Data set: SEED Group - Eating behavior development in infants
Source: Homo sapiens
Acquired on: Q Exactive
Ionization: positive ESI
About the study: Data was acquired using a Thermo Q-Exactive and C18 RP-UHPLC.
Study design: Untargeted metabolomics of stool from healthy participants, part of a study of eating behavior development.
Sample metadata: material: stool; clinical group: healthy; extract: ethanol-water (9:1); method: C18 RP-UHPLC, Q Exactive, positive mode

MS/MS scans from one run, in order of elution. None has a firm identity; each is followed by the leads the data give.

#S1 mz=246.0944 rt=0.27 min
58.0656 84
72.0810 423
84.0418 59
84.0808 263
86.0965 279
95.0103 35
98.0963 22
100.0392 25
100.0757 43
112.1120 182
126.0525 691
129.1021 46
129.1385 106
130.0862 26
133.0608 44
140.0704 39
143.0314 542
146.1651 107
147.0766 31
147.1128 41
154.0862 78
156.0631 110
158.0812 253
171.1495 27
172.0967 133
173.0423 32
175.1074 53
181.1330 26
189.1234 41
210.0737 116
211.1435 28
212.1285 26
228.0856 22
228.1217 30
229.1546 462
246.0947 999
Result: Composition C8H17NNaO6+; not identified further. A better scan would help confirm this. Confidence 0.90.
Peak formulas, by exact mass: 246.0947: C8H17NNaO6+ precursor; 173.0423: C5H10NaO5+ (loss of C3H7NO); 172.0967: C8H14NO3+ (loss of H3NaO3); 158.0812: C7H12NO3+ (loss of CH5NaO3); 156.0631: C5H11NNaO3+ (loss of C3H6O3); 154.0862: C8H12NO2+ (loss of H5NaO4); 143.0314: C4H8NaO4+ (loss of C4H9NO2); 140.0704: C7H10NO2+ (loss of CH7NaO4); 126.0525: C4H9NNaO2+ (loss of C4H8O4); 100.0757: C5H10NO+ (loss of C3H7NaO5); 95.0103: C3H4NaO2+ (loss of C5H13NO4); 86.0965: C5H12N+ (loss of C3H5NaO6); 84.0808: C5H10N+ (loss of C3H7NaO6); 84.0418: C2H7NNaO+ (loss of C6H10O5); 72.0810: C4H10N+ (loss of C4H7NaO6); 58.0656: C3H8N+ (loss of C5H9NaO6)

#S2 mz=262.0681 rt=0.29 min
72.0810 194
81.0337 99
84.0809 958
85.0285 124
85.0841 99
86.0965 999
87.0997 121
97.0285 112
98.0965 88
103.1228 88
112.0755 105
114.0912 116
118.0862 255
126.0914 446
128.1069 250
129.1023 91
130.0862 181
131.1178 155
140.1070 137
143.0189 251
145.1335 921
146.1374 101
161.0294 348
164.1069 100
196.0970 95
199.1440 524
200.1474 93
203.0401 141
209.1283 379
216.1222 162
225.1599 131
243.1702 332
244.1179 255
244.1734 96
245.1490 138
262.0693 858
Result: Low-mass fragments fit 129.1023 C6H13N2O+, 126.0914 C7H12NO+, 118.0862 C5H12NO2+, 112.0755 C6H10NO+, 97.0285 C5H5O2+, 85.0285 C4H5O2+, 84.0809 C5H10N+, 81.0337 C5H5O+, 72.0810 C4H10N+.

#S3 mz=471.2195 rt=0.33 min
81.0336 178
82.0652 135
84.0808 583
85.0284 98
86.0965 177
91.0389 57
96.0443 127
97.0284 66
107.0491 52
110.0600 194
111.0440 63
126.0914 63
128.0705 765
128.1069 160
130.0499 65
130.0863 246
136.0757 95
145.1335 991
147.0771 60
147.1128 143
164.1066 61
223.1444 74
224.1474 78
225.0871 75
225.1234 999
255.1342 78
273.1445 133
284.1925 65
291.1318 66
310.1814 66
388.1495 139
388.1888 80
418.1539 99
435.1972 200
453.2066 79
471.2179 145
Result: Precursor loses 2 H2O to 435.1972, C12H20O10 to 147.1128. Low-mass fragments fit 147.1128 C6H15N2O2+, 145.1335 C7H17N2O+, 136.0757 C8H10NO+, 130.0863 C6H12NO2+, 130.0499 C5H8NO3+, 128.1069 C7H14NO+, 128.0705 C6H10NO2+, 126.0914 C7H12NO+, 111.0440 C6H7O2+, 110.0600 C6H8NO+, 107.0491 C7H7O+, 97.0284 C5H5O2+, 96.0443 C5H6NO+, 91.0389 C3H7O3+, 86.0965 C5H12N+, 85.0284 C4H5O2+, 84.0808 C5H10N+, 82.0652 C5H8N+, 81.0336 C5H5O+. Tentative formulas, best first: C19H31N6O8+, score 0.27. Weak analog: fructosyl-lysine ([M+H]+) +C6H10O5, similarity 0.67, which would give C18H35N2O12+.

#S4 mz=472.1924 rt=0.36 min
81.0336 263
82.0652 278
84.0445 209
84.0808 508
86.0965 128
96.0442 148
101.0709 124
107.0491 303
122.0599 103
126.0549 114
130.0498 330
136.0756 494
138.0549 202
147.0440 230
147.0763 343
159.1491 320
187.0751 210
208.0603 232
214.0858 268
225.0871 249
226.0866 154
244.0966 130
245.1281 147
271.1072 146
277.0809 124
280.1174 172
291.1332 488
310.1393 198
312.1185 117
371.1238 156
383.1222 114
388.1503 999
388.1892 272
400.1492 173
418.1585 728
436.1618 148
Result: Precursor loses C6H10O5 to 310.1393. Low-mass fragments fit 159.1491 C8H19N2O+, 147.0763 C5H11N2O3+, 138.0549 C7H8NO2+, 136.0756 C8H10NO+, 130.0498 C5H8NO3+, 126.0549 C6H8NO2+, 122.0599 C7H8NO+, 107.0491 C7H7O+, 101.0709 C4H9N2O+, 86.0965 C5H12N+, 84.0808 C5H10N+, 84.0445 C4H6NO+, 82.0652 C5H8N+, 81.0336 C5H5O+. Tentative formulas, best first: C20H30N3O10+, score 0.13.

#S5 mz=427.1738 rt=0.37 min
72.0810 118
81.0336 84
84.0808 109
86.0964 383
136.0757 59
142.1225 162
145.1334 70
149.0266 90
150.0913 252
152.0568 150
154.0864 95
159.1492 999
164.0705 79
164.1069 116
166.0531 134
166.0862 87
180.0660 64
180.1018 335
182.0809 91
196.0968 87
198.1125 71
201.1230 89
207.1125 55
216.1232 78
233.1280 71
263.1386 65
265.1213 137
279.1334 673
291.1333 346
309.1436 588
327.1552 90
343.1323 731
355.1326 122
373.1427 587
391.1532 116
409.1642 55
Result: Precursor loses 2 H2O to 391.1532, 3 H2O to 373.1427, C6H10O5 to 265.1213. Low-mass fragments fit 164.1069 C10H14NO+, 159.1492 C8H19N2O+, 154.0864 C8H12NO2+, 150.0913 C9H12NO+, 145.1334 C7H17N2O+, 142.1225 C8H16NO+, 136.0757 C8H10NO+, 86.0964 C5H12N+, 84.0808 C5H10N+, 81.0336 C5H5O+, 72.0810 C4H10N+. Tentative formulas, best first: C16H31N2O9S+, score 0.24.

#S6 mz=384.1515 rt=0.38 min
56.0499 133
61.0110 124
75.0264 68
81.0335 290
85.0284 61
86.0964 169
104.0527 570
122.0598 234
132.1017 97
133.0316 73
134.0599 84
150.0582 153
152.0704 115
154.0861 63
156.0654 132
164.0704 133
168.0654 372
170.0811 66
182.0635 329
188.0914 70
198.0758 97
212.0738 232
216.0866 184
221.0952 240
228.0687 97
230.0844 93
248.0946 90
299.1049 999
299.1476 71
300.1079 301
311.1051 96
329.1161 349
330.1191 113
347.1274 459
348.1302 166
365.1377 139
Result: Best ion formula, uncertain: C14H26NO11+. A better scan would help confirm this.

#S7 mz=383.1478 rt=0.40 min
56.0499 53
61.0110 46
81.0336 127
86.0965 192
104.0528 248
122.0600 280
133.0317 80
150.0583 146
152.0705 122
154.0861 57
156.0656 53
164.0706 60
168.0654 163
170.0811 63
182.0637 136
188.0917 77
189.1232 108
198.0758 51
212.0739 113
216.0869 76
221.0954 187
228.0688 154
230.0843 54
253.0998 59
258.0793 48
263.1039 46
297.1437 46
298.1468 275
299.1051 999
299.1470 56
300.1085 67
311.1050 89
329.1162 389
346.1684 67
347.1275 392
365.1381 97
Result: C14H27N2O8S+; most likely C14H26N2O8S as [M+H]+. No structure assigned. Class: Carboxylic acids and derivatives. A better scan would help confirm this. Confidence 0.89.
Peak formulas, by exact mass: 365.1381: C14H25N2O7S+ (loss of H2O); 347.1275: C14H23N2O6S+ (loss of 2 H2O); 329.1162: C14H21N2O5S+ (loss of 3 H2O); 311.1050: C14H19N2O4S+ (loss of H8O4); 299.1051: C13H19N2O4S+ (loss of CH8O4); 297.1437: C14H21N2O5+ (loss of H6O3S); 263.1039: C13H15N2O4+ (loss of CH12O4S); 258.0793: C11H16NO4S+ (loss of C3H11NO4); 253.0998: C12H17N2O2S+ (loss of C2H10O6); 230.0843: C10H16NO3S+ (loss of C4H11NO5); 221.0954: C8H17N2O3S+ (loss of C6H10O5); 216.0869: C9H14NO5+ (loss of C5H13NO3S); 198.0758: C9H12NO4+ (loss of C5H15NO4S); 189.1232: C8H17N2O3+ (loss of C6H10O5S); 188.0917: C8H14NO4+ (loss of C6H13NO4S); 182.0637: C9H12NOS+; 170.0811: C8H12NO3+; 168.0654: C8H10NO3+; 164.0706: C9H10NO2+; 156.0656: C7H10NO3+; 154.0861: C8H12NO2+; 152.0705: C8H10NO2+; 150.0583: C5H12NO2S+; 133.0317: C5H9O2S+; 122.0600: C7H8NO+; 104.0528: C4H10NS+; 86.0965: C5H12N+; 81.0336: C5H5O+; 61.0110: C2H5S+; 56.0499: C3H6N+
Structure candidates for C14H26N2O8S [M+H]+, most likely first: CSCCC(NCC(=O)C(O)C(O)C(O)CO)C(=O)NC(C)C(=O)O (in silico), p=0.07; CSCCC(NC(=O)C(C)NCC(=O)C(O)C(O)C(O)CO)C(=O)O (in silico), p=0.03; none of these, p=0.90

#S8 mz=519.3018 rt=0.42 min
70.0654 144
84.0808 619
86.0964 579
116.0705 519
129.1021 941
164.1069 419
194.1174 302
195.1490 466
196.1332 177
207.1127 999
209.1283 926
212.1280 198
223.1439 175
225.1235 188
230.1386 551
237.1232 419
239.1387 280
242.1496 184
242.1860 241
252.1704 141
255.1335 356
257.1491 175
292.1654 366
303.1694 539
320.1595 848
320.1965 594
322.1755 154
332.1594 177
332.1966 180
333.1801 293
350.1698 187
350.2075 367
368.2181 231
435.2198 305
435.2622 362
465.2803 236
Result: C23H43N4O9+; most likely C23H42N4O9 as [M+H]+. No structure assigned. A better scan would help confirm this. Confidence 0.74.
Peak formulas, by exact mass: 465.2803: C21H41N2O9+ (loss of C2H2N2); 435.2622: C22H35N4O5+ (loss of CH8O4); 435.2198: C18H33N3O9+•; 368.2181: C18H30N3O5+ (loss of C5H13NO4); 350.2075: C20H30O5+•; 332.1966: C20H28O4+•; 332.1594: C14H24N2O7+•; 257.1491: C12H21N2O4+; 255.1335: C12H19N2O4+; 252.1704: C13H22N3O2+; 242.1860: C12H24N3O2+; 242.1496: C11H20N3O3+; 239.1387: C12H19N2O3+; 237.1232: C12H17N2O3+; 230.1386: C11H20NO4+; 225.1235: C11H17N2O3+; 223.1439: C12H19N2O2+; 212.1280: C11H18NO3+; 209.1283: C11H17N2O2+; 207.1127: C11H15N2O2+; 196.1332: C11H18NO2+; 195.1490: C11H19N2O+; 194.1174: C11H16NO2+; 164.1069: C10H14NO+; 129.1021: C6H13N2O+; 116.0705: C5H10NO2+; 86.0964: C5H12N+; 84.0808: C5H10N+; 70.0654: C4H8N+

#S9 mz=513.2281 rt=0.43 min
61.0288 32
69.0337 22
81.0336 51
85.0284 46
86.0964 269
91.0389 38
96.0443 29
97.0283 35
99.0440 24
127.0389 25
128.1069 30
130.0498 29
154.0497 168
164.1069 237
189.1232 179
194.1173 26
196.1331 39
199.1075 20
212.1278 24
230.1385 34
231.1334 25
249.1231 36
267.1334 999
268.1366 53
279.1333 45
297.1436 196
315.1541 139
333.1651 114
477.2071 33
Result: Best ion formula, uncertain: C20H37N2O13+. Confidence 0.50.
Peak formulas, by exact mass: 333.1651: C14H25N2O7+ (loss of C6H12O6); 315.1541: C14H23N2O6+ (loss of C6H14O7); 279.1333: C14H19N2O4+; 267.1334: C13H19N2O4+; 189.1232: C8H17N2O3+; 164.1069: C10H14NO+; 154.0497: C7H8NO3+; 86.0964: C5H12N+; 85.0284: C4H5O2+; 81.0336: C5H5O+

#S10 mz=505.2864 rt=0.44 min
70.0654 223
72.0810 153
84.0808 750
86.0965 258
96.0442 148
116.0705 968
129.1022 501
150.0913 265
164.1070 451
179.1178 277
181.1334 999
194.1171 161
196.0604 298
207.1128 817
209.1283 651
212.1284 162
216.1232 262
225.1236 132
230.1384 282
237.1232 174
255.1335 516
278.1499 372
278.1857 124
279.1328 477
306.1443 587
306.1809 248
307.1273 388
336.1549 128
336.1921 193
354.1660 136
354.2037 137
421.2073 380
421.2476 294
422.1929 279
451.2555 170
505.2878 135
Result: Best ion formula, uncertain: C22H41N4O9+. Confidence 0.67.
Peak formulas, by exact mass: 505.2878: C22H41N4O9+ precursor; 451.2555: C22H35N4O6+ (loss of 3 H2O); 421.2073: C20H29N4O6+ (loss of C2H12O3); 354.1660: C18H26O7+•; 336.1921: C19H28O5+•; 278.1857: C15H24N3O2+; 255.1335: C12H19N2O4+; 237.1232: C12H17N2O3+; 230.1384: C11H20NO4+; 225.1236: C11H17N2O3+; 216.1232: C10H18NO4+; 212.1284: C11H18NO3+; 209.1283: C11H17N2O2+; 207.1128: C11H15N2O2+; 196.0604: C9H10NO4+; 194.1171: C11H16NO2+; 181.1334: C10H17N2O+; 179.1178: C10H15N2O+; 164.1070: C10H14NO+; 150.0913: C9H12NO+; 129.1022: C6H13N2O+; 116.0705: C5H10NO2+; 96.0442: C5H6NO+; 86.0965: C5H12N+; 84.0808: C5H10N+; 72.0810: C4H10N+; 70.0654: C4H8N+

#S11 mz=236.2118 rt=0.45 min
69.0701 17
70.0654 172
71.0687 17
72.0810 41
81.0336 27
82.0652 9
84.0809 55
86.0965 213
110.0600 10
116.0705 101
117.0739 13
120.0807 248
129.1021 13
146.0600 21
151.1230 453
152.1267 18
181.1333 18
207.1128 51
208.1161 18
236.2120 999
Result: Best ion formula, uncertain: C14H26N3+. Confidence 0.57.
Peak formulas, by exact mass: 236.2120: C14H26N3+ precursor; 151.1230: C9H15N2+ (loss of C5H11N); 120.0807: C8H10N+ (loss of C6H16N2); 86.0965: C5H12N+ (loss of C9H14N2); 84.0809: C5H10N+ (loss of C9H16N2); 72.0810: C4H10N+ (loss of C10H16N2); 70.0654: C4H8N+ (loss of C10H18N2)

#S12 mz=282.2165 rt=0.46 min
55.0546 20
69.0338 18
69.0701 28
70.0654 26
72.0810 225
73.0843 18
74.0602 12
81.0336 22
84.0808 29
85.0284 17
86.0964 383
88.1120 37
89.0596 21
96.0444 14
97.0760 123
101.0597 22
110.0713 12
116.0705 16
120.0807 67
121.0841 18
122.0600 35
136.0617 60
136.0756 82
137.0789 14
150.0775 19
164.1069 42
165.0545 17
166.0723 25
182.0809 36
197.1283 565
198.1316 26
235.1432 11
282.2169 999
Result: C15H28N3O2+; most likely C15H27N3O2 as [M+H]+. No structure assigned. A better scan would help confirm this. Confidence 0.74.
Peak formulas, by exact mass: 282.2169: C15H28N3O2+ precursor; 197.1283: C10H17N2O2+ (loss of C5H11N); 164.1069: C10H14NO+ (loss of C5H14N2O); 136.0756: C8H10NO+ (loss of C7H18N2O); 122.0600: C7H8NO+ (loss of C8H20N2O); 120.0807: C8H10N+ (loss of C7H18N2O2); 97.0760: C5H9N2+ (loss of C10H19NO2); 88.1120: C5H14N+ (loss of C10H14N2O2); 86.0964: C5H12N+ (loss of C10H16N2O2); 84.0808: C5H10N+ (loss of C10H18N2O2); 72.0810: C4H10N+; 70.0654: C4H8N+; 69.0701: C5H9+

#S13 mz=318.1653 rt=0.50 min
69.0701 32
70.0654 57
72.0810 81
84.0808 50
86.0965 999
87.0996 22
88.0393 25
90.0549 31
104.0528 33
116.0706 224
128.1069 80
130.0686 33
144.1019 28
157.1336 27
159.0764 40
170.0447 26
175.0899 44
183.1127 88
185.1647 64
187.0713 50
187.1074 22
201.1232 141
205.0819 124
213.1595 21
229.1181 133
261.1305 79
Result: Tentatively Ile-Asp-Ala, CCC(C)C(N)C(=O)NC(CC(=O)O)C(=O)NC(C)C(=O)O or a related isomer (C13H23N3O6, [M+H]+). Class: Polypeptides. Confidence 0.52.
Peak formulas, by exact mass: 229.1181: C10H17N2O4+ (loss of C3H7NO2); 205.0819: C7H13N2O5+ (loss of C6H11NO); 201.1232: C9H17N2O3+ (loss of C4H7NO3); 187.0713: C7H11N2O4+ (loss of C6H13NO2); 185.1647: C10H21N2O+ (loss of C3H3NO5); 183.1127: C9H15N2O2+ (loss of C4H9NO4); 159.0764: C6H11N2O3+ (loss of C7H13NO3); 128.1069: C7H14NO+ (loss of C6H10N2O5); 116.0706: C5H10NO2+; 86.0965: C5H12N+; 84.0808: C5H10N+; 72.0810: C4H10N+; 70.0654: C4H8N+
Structure candidates for C13H23N3O6 [M+H]+, most likely first: Ile-Asp-Ala, CCC(C)C(N)C(=O)NC(CC(=O)O)C(=O)NC(C)C(=O)O, p=0.43; Leu-Asp-Ala, CC(C)CC(N)C(=O)NC(CC(=O)O)C(=O)NC(C)C(=O)O, p=0.09; none of these, p=0.48

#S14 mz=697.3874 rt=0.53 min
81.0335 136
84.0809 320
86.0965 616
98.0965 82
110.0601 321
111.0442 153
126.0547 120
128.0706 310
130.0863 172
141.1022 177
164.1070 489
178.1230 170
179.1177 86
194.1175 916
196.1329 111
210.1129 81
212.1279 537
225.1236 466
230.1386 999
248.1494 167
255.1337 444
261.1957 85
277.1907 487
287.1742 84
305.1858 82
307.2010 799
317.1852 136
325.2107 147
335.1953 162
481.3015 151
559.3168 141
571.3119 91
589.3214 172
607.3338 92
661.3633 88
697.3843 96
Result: Low-mass fragments fit 164.1070 C10H14NO+, 141.1022 C7H13N2O+, 130.0863 C6H12NO2+, 128.0706 C6H10NO2+, 111.0442 C6H7O2+, 110.0601 C6H8NO+, 98.0965 C6H12N+, 86.0965 C5H12N+, 84.0809 C5H10N+, 81.0335 C5H5O+.

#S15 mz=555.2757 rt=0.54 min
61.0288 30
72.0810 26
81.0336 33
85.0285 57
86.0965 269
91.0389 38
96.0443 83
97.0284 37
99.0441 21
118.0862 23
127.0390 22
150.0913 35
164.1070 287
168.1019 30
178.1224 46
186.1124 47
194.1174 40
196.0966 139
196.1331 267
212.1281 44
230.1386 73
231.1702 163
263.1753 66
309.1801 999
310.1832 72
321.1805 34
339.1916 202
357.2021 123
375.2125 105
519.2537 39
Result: Best ion formula, uncertain: C23H43N2O13+. Confidence 0.77.
Peak formulas, by exact mass: 375.2125: C17H31N2O7+ (loss of C6H12O6); 357.2021: C17H29N2O6+ (loss of C6H14O7); 263.1753: C15H23N2O2+; 231.1702: C11H23N2O3+; 230.1386: C11H20NO4+; 212.1281: C11H18NO3+; 196.1331: C11H18NO2+; 196.0966: C10H14NO3+; 194.1174: C11H16NO2+; 186.1124: C9H16NO3+; 178.1224: C11H16NO+; 164.1070: C10H14NO+; 96.0443: C5H6NO+; 86.0965: C5H12N+; 85.0285: C4H5O2+

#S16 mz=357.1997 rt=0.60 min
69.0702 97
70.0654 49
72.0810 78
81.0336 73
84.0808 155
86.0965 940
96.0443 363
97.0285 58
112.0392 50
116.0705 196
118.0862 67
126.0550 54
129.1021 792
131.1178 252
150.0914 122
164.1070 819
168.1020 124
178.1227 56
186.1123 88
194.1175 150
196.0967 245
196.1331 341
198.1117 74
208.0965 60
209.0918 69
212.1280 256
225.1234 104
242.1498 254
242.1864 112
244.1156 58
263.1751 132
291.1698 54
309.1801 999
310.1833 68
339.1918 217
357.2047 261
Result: Low-mass fragments fit 164.1070 C10H14NO+, 150.0914 C9H12NO+, 131.1178 C6H15N2O+, 129.1021 C6H13N2O+, 126.0550 C6H8NO2+, 118.0862 C5H12NO2+, 116.0705 C5H10NO2+, 112.0392 C5H6NO2+, 97.0285 C5H5O2+, 96.0443 C5H6NO+, 86.0965 C5H12N+, 84.0808 C5H10N+, 81.0336 C5H5O+, 72.0810 C4H10N+, 69.0702 C5H9+.
